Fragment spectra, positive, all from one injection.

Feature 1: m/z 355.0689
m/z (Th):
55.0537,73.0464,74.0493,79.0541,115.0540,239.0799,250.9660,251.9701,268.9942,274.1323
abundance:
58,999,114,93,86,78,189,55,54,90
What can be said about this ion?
Likely siloxane background ion. tR 20.9 min.

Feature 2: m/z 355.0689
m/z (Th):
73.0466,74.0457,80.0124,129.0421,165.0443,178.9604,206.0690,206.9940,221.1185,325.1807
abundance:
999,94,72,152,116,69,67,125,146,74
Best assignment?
Likely siloxane background ion. A better scan would help confirm this. tR 20.9 min.

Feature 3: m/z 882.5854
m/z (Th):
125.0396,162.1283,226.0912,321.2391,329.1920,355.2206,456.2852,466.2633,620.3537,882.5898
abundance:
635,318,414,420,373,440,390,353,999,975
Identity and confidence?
Small ions: 162.1283 C11H16N+. tR 20.9 min.

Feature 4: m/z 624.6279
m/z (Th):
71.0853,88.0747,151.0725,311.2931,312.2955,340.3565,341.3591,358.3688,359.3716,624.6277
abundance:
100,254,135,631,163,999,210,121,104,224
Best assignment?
Composition C40H82NO3+; not identified further. Class: Fatty Acyls. A better scan would help confirm this. tR 21.0 min.
Chance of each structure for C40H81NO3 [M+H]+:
2-[2-hydroxyethyl(octadecyl)amino]ethyl octadecanoate, CCCCCCCCCCCCCCCCCCN(CCO)CCOC(=O)CCCCCCCCCCCCCCCCC: 0.43
something else: 0.57
Fragment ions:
m/z 624.6277 precursor
m/z 358.3688 C22H48NO2+
m/z 340.3565 C22H46NO+
m/z 311.2931 C20H39O2+
m/z 88.0747 C4H10NO+
m/z 71.0853 C5H11+

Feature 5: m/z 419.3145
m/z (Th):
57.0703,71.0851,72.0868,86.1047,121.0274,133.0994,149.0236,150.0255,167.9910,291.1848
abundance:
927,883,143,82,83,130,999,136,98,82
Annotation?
Candidate ion formulas, none certain: C26H43O4+ 0.80. If C26H43O4+: main product ions: 149.0236 C8H5O3+, 121.0274 C7H5O2+, 71.0851 C5H11+, 57.0703 C4H9+. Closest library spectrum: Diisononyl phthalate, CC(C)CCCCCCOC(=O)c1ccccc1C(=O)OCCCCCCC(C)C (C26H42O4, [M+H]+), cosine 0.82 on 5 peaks; too weak to name it. tR 21.0 min.

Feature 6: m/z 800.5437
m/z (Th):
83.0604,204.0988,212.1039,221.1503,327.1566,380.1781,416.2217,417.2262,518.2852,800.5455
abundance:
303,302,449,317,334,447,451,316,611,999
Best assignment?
Small ions: 83.0604 C4H7N2+. tR 21.0 min.

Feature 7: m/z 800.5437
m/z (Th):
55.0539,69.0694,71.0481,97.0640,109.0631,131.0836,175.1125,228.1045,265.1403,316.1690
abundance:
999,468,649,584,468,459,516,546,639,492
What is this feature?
Small ions: 69.0694 C5H9+, 55.0539 C4H7+. tR 21.0 min.

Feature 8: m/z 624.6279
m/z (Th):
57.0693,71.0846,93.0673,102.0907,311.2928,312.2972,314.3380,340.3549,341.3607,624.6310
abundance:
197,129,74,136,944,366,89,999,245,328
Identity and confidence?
[M+H]+ of C40H81NO3; a weak lead is 2-[2-hydroxyethyl(octadecyl)amino]ethyl octadecanoate, CCCCCCCCCCCCCCCCCCN(CCO)CCOC(=O)CCCCCCCCCCCCCCCCC or something close to it. Class: Fatty Acyls. tR 21.0 min.
Chance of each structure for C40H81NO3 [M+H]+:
2-[2-hydroxyethyl(octadecyl)amino]ethyl octadecanoate, CCCCCCCCCCCCCCCCCCN(CCO)CCOC(=O)CCCCCCCCCCCCCCCCC: 0.68
something else: 0.32
Fragment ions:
m/z 624.6310 precursor
m/z 340.3549 C22H46NO+
m/z 311.2928 C20H39O2+
m/z 102.0907 C5H12NO+
m/z 71.0846 C5H11+
m/z 57.0693 C4H9+

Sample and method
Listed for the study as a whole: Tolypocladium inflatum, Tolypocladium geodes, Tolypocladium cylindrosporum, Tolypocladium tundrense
MS platform: 6545 Q-TOF LC/MS
Preparation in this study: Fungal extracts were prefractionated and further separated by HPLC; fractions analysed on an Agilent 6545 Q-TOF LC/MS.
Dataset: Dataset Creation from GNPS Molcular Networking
